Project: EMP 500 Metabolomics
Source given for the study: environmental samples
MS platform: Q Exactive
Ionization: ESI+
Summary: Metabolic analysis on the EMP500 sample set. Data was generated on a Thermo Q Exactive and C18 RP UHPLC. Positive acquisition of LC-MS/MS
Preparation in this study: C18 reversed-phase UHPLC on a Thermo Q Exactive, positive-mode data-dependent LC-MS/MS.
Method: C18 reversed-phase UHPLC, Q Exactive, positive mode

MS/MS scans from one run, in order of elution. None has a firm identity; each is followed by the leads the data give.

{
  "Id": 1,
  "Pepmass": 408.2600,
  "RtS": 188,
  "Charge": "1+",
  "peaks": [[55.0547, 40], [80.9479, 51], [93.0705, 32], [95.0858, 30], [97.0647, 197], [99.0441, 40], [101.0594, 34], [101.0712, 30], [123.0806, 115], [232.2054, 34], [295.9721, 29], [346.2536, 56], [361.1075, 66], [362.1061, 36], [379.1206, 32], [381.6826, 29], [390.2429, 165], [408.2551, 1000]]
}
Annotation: By mass alone: 101.0712 C4H9N2O+, 95.0858 C7H11+, 93.0705 C7H9+, 55.0547 C4H7+.

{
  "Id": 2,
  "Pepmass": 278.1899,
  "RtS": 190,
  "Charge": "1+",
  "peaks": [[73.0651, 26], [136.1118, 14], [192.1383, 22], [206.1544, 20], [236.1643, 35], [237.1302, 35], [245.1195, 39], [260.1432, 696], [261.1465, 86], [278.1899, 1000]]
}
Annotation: Ion formula C20H24N+; adduct and structure open. A better scan would help confirm this.

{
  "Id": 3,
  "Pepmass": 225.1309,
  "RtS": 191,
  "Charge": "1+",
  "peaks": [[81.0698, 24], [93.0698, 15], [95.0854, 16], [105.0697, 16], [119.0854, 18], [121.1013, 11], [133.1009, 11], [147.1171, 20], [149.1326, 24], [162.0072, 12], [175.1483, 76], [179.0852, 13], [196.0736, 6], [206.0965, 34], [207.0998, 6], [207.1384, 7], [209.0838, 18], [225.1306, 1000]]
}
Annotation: Tentative composition C13H21OS+.
Assigned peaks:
- 81.0698 C6H9+
- 93.0698 C7H9+
- 95.0854 C7H11+
- 105.0697 C8H9+
- 119.0854 C9H11+
- 121.1013 C9H13+
- 133.1009 C10H13+ (C3H8OS lost)
- 147.1171 C11H15+ (C2H6OS lost)
- 149.1326 C11H17+ (C2H4OS lost)
- 175.1483 C13H19+ (H2OS lost)
- 225.1306 C13H21OS+ precursor

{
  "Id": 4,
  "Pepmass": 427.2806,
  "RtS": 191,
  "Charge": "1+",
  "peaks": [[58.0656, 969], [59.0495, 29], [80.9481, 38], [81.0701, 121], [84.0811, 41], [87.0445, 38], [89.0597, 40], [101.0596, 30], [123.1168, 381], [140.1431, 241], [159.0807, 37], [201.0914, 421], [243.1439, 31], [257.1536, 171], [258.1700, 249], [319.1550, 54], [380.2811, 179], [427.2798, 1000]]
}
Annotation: C22H39N2O6+; most likely C22H38N2O6 as [M+H]+. No structure assigned.
Assigned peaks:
- 58.0656 C3H8N+
- 81.0701 C6H9+
- 84.0811 C5H10N+
- 123.1168 C9H15+
- 140.1431 C9H18N+
- 201.0914 C13H13O2+
- 258.1700 C13H24NO4+
- 427.2798 C22H39N2O6+ precursor

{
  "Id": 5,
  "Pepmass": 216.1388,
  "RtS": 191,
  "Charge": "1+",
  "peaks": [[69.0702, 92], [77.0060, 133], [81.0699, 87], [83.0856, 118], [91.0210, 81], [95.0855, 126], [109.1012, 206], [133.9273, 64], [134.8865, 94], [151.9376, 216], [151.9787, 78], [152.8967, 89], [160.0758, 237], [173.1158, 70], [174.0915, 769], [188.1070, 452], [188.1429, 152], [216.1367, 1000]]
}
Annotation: Candidate ion formulas, none certain: C14H18NO+ (63% of fragment height). The first would be C14H17NO as [M+H]+. If C14H18NO+: fragment formulas: 188.1429 C13H18N+, 188.1070 C12H14NO+, 174.0915 C11H12NO+, 160.0758 C10H10NO+, 109.1012 C8H13+, 95.0855 C7H11+, 83.0856 C6H11+, 81.0699 C6H9+, 69.0702 C5H9+. Mass differences fit CO to 188.1429, C2H4 to 188.1070, C3H6 to 174.0915, C4H8 to 160.0758.

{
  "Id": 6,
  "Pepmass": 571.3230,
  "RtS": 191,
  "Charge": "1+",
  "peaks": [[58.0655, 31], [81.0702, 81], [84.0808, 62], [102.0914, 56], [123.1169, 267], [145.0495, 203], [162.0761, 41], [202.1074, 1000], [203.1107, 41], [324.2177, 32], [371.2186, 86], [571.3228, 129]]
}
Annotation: Candidate ion formulas, none certain: C28H47N2O10+ (89% of fragment height). If C28H47N2O10+: fragments: 371.2186 C18H31N2O6+, 202.1074 C9H16NO4+, 162.0761 C6H12NO4+, 145.0495 C6H9O4+, 123.1169 C9H15+, 102.0914 C5H12NO+, 84.0808 C5H10N+, 81.0702 C6H9+.

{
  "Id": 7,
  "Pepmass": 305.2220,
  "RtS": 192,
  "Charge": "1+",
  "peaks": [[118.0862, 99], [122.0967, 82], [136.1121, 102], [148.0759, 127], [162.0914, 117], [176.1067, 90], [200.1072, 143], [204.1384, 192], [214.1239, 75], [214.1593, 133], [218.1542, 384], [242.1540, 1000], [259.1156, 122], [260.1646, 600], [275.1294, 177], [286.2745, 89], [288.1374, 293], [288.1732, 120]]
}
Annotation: Candidate ion formulas, none certain: C18H29N2O2+ (68% of fragment height). Mass differences fit C2H7N to 260.1646, C3H9NO2 to 214.1593. By mass alone: 136.1121 C9H14N+, 122.0967 C8H12N+, 118.0862 C5H12NO2+.

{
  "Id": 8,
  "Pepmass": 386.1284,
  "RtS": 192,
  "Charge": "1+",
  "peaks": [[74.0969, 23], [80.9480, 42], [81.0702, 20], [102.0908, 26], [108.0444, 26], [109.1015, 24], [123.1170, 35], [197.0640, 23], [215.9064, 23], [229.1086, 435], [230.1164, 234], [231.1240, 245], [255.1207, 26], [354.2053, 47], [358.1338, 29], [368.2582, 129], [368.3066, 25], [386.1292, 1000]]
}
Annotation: C18H20N5O3S+; most likely C18H19N5O3S as [M+H]+. No structure assigned.
Assigned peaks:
- 74.0969 C4H12N+
- 81.0702 C6H9+
- 102.0908 C5H12NO+
- 108.0444 C6H6NO+
- 109.1015 C8H13+
- 123.1170 C9H15+
- 197.0640 C10H13O2S+
- 229.1086 C12H13N4O+
- 231.1240 C12H15N4O+
- 358.1338 C17H20N5O2S+ (CO lost)
- 386.1292 C18H20N5O3S+ precursor
Structure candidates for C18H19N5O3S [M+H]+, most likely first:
- 30% Nc1ccc(S(=O)(=O)Nc2nc3ccccc3nc2N2CCOCC2)cc1
- 70% something else

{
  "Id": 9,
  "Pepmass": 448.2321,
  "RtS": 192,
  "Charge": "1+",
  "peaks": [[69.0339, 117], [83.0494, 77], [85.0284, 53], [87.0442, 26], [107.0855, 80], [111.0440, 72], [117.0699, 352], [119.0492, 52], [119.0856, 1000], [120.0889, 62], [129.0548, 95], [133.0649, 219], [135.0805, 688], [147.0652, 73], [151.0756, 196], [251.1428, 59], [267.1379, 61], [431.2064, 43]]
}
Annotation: C24H34NO7+; most likely C24H30O7 as [M+NH4]+. No structure assigned.
Assigned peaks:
- 69.0339 C4H5O+
- 83.0494 C5H7O+
- 85.0284 C4H5O2+
- 107.0855 C8H11+
- 111.0440 C6H7O2+
- 117.0699 C9H9+
- 119.0492 C8H7O+
- 119.0856 C9H11+
- 129.0548 C6H9O3+
- 133.0649 C9H9O+
- 135.0805 C9H11O+
- 147.0652 C6H11O4+
- 151.0756 C9H11O2+
- 251.1428 C18H19O+
- 267.1379 C18H19O2+
- 431.2064 C24H31O7+ (NH3 lost)

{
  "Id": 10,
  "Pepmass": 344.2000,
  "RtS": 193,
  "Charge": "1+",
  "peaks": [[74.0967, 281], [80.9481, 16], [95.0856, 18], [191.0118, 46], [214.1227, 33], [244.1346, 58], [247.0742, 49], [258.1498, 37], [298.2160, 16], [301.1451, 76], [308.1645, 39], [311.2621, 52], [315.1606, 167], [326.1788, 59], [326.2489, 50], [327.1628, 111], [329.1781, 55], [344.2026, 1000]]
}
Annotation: Candidate ion formulas, none certain: C24H26NO+ (50% of fragment height). The first would be C24H25NO as [M+H]+. If C24H26NO+: fragment formulas: 214.1227 C14H16NO+, 95.0856 C7H11+, 74.0967 C4H12N+.

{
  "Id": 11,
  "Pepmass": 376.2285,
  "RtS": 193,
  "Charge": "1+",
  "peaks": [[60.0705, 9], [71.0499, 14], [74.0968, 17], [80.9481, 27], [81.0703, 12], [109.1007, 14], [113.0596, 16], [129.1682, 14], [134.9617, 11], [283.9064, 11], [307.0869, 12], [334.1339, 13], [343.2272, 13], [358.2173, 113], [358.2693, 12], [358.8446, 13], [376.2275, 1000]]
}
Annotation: Candidate ion formulas, none certain: C25H30NO2+ (45% of fragment height); C17H34N3O4S+ (55% of fragment height). The first would be C25H29NO2 as [M+H]+. If C25H30NO2+: assigned ions: 358.2173 C25H28NO+, 113.0596 C6H9O2+, 109.1007 C8H13+, 81.0703 C6H9+, 74.0968 C4H12N+, 71.0499 C4H7O+. Mass differences fit H2O to 358.2173.

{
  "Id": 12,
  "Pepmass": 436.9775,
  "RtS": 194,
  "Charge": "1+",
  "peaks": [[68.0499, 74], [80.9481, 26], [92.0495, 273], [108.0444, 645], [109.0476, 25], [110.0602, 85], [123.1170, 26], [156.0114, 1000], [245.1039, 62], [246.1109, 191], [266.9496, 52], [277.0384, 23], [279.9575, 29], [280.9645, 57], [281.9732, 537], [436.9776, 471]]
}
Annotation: By mass alone: 92.0495 C6H6N+, 68.0499 C4H6N+.

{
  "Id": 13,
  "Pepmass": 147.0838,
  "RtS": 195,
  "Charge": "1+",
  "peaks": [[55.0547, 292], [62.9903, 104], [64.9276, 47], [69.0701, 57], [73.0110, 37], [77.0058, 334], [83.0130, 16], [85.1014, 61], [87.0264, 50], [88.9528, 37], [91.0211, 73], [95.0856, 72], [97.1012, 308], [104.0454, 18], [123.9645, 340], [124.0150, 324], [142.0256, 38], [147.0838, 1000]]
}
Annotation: C7H15OS+; most likely C7H14OS as [M+H]+. No structure assigned.
Assigned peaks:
- 55.0547 C4H7+ (C3H8OS lost)
- 62.9903 CH3OS+ (C6H12 lost)
- 69.0701 C5H9+ (C2H6OS lost)
- 73.0110 C3H5S+ (C4H10O lost)
- 77.0058 C2H5OS+ (C5H10 lost)
- 85.1014 C6H13+ (CH2OS lost)
- 87.0264 C4H7S+ (C3H8O lost)
- 91.0211 C3H7OS+ (C4H8 lost)
- 95.0856 C7H11+ (H4OS lost)
- 97.1012 C7H13+ (H2OS lost)
- 147.0838 C7H15OS+ precursor

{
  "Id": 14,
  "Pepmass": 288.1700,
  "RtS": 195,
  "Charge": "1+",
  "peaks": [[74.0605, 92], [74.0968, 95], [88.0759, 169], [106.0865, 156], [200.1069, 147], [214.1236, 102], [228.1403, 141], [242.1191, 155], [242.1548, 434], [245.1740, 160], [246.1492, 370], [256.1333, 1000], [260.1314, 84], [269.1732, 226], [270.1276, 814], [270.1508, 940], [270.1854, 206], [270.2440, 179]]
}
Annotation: By mass alone: 106.0865 C4H12NO2+, 88.0759 C4H10NO+, 74.0968 C4H12N+, 74.0605 C3H8NO+.

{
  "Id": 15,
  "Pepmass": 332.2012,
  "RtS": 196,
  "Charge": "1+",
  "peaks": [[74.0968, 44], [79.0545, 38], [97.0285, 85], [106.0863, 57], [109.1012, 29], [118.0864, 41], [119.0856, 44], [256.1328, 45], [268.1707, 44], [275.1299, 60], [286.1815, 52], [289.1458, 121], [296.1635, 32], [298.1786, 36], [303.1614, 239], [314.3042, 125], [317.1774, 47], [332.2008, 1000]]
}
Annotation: C23H26NO+; most likely C23H25NO as [M+H]+. No structure assigned. A better scan would help confirm this.
Assigned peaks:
- 74.0968 C4H12N+
- 79.0545 C6H7+
- 109.1012 C8H13+
- 119.0856 C9H11+
- 268.1707 C18H22NO+ (C5H4 lost)
- 275.1299 C19H17NO+•
- 289.1458 C20H19NO+•
- 303.1614 C21H21NO+•
- 317.1774 C22H23NO+•
- 332.2008 C23H26NO+ precursor

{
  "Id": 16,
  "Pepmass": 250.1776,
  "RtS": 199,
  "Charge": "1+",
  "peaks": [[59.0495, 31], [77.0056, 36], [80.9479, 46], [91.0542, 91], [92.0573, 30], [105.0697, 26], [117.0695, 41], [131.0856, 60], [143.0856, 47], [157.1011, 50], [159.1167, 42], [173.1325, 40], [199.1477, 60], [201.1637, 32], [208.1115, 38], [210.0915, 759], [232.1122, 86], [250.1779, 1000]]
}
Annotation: Ion formula C13H25NNaO2+; adduct and structure open. This ion alone may not settle the call.

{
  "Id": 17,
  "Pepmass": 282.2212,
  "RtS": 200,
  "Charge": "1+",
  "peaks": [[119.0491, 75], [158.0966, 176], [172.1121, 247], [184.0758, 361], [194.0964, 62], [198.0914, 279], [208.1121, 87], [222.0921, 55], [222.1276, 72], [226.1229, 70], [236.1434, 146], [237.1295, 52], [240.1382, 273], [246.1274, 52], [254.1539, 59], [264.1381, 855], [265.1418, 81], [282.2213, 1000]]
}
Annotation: By mass alone: 172.1121 C12H14N+, 158.0966 C11H12N+.

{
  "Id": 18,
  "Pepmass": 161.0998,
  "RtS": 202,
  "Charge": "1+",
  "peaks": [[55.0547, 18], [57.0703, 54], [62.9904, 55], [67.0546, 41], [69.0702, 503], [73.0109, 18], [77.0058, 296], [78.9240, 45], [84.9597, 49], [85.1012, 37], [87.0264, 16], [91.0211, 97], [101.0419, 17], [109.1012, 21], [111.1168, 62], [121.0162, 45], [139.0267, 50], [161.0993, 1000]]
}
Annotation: C8H17OS+; most likely C8H16OS as [M+H]+. No structure assigned.
Assigned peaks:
- 57.0703 C4H9+
- 62.9904 CH3OS+ (C7H14 lost)
- 67.0546 C5H7+ (C3H10OS lost)
- 69.0702 C5H9+ (C3H8OS lost)
- 77.0058 C2H5OS+ (C6H12 lost)
- 85.1012 C6H13+ (C2H4OS lost)
- 91.0211 C3H7OS+ (C5H10 lost)
- 109.1012 C8H13+ (H4OS lost)
- 111.1168 C8H15+ (H2OS lost)
- 161.0993 C8H17OS+ precursor
Structure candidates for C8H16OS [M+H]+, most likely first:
- 22% 1-sulfinyloctane, CCCCCCCC=S=O
- 4% 3-butyl-1-oxido-2,3,4,5-tetrahydrothiophen-1-ium, CCCCC1CC[S+]([O-])C1
- 4% 2,4,6-trimethylthiane 1-oxide, CC1CC(C)S(=O)C(C)C1
- 70% something else

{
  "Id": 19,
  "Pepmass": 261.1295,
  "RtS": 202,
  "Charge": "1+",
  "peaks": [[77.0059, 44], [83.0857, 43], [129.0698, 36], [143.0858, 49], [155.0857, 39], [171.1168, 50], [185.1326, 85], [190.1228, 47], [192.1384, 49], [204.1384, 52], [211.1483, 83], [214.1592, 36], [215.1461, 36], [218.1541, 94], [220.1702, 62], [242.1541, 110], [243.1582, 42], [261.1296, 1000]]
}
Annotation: Tentative composition C10H22NaO6+. This ion alone may not settle the call.

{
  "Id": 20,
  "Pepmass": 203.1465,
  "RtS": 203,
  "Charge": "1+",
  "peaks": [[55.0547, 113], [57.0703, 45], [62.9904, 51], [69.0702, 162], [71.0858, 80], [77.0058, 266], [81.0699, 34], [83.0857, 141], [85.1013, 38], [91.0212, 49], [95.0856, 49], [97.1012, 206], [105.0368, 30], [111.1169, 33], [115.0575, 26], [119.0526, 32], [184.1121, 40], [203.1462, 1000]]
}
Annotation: C11H23OS+; most likely C11H22OS as [M+H]+. No structure assigned.
Assigned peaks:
- 55.0547 C4H7+
- 57.0703 C4H9+
- 62.9904 CH3OS+
- 69.0702 C5H9+
- 71.0858 C5H11+
- 77.0058 C2H5OS+
- 81.0699 C6H9+
- 83.0857 C6H11+
- 85.1013 C6H13+
- 91.0212 C3H7OS+
- 95.0856 C7H11+
- 97.1012 C7H13+
- 105.0368 C4H9OS+ (C7H14 lost)
- 111.1169 C8H15+ (C3H8OS lost)
- 115.0575 C6H11S+ (C5H12O lost)
- 119.0526 C5H11OS+ (C6H12 lost)
- 203.1462 C11H23OS+ precursor

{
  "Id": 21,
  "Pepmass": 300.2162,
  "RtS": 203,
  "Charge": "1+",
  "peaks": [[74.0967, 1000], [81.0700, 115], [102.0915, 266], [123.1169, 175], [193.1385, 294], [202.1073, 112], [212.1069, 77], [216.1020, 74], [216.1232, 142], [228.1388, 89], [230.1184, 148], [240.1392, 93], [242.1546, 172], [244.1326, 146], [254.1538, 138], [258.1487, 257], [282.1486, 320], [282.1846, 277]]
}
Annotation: Ion formula C16H30NO4+; adduct and structure open. A better scan would help confirm this.
Assigned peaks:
- 81.0700 C6H9+
- 123.1169 C9H15+
- 202.1073 C9H16NO4+ (C7H14 lost)
- 216.1232 C10H18NO4+ (C6H12 lost)

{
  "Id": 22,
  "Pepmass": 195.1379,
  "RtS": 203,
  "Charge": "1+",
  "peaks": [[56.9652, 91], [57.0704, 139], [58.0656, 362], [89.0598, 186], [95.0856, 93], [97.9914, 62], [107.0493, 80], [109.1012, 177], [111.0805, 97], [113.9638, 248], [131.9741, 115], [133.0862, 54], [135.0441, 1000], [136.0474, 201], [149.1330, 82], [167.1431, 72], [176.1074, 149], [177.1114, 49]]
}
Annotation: Ion formula C12H19O2+; adduct and structure open. A better scan would help confirm this.

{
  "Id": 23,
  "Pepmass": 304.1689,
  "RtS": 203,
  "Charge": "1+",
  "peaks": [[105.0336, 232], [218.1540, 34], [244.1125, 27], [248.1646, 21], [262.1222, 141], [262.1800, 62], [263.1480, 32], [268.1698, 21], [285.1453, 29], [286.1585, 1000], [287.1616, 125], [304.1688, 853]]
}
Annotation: Candidate ion formulas, none certain: C21H22NO+ (71% of fragment height); C13H26N3O3S+ (61% of fragment height). The first would be C21H21NO as [M+H]+. If C21H22NO+: peaks explained: 286.1585 C21H20N+, 262.1222 C18H16NO+, 105.0336 C7H5O+. Mass differences fit H2O to 286.1585, C3H6 to 262.1222.

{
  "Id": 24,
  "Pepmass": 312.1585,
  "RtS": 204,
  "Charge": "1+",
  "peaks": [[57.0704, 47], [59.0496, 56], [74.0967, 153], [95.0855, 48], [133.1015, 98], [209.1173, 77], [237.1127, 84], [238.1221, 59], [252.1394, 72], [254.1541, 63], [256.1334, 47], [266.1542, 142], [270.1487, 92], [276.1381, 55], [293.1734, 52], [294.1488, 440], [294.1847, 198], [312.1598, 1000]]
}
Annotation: Tentative composition C19H22NO3+.
Assigned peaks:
- 57.0704 C4H9+
- 59.0496 C3H7O+
- 74.0967 C4H12N+
- 95.0855 C7H11+
- 133.1015 C10H13+
- 209.1173 C12H17O3+
- 238.1221 C16H16NO+ (C3H6O2 lost)
- 252.1394 C17H18NO+ (C2H4O2 lost)
- 254.1541 C17H20NO+ (C2H2O2 lost)
- 256.1334 C16H18NO2+ (C3H4O lost)
- 266.1542 C18H20NO+ (CH2O2 lost)
- 270.1487 C17H20NO2+ (C2H2O lost)
- 276.1381 C19H18NO+ (2 H2O lost)
- 294.1488 C19H20NO2+ (H2O lost)
- 312.1598 C19H22NO3+ precursor

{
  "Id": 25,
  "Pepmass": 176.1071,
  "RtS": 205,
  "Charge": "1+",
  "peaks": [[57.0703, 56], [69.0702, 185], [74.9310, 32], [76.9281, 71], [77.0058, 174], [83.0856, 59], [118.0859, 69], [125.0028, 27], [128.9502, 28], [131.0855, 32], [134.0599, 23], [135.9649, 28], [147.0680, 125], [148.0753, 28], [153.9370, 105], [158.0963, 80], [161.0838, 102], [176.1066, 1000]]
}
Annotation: C11H14NO+; most likely C11H13NO as [M+H]+. No structure assigned.
Assigned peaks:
- 57.0703 C4H9+
- 69.0702 C5H9+
- 83.0856 C6H11+ (C5H3NO lost)
- 131.0855 C10H11+ (CH3NO lost)
- 134.0599 C8H8NO+ (C3H6 lost)
- 147.0680 C9H9NO+•
- 148.0753 C9H10NO+ (C2H4 lost)
- 158.0963 C11H12N+ (H2O lost)
- 161.0838 C10H11NO+•
- 176.1066 C11H14NO+ precursor
